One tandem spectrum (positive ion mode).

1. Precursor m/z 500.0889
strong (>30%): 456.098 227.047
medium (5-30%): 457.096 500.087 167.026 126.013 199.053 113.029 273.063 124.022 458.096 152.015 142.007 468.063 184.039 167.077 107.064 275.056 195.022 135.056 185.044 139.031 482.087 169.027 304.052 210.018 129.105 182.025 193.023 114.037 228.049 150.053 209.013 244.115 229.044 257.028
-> Neutral losses: CH4O to 468.063, CO2 to 456.098. Retention time: 233 s.

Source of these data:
Species: Homo sapiens
Acquired on: maXis
Preparation in this study: Tissue sections extracted with ethyl acetate:methanol:water 2:2:1 (1 ml/g), dried, analysed by LC-MS/MS on a maXis high-resolution QTOF.
Material: lung tissue
Clinical group: cystic fibrosis
Extract: ethyl acetate:methanol:water 2:2:1
Project: Cystic Fibrosis Human lung tissue
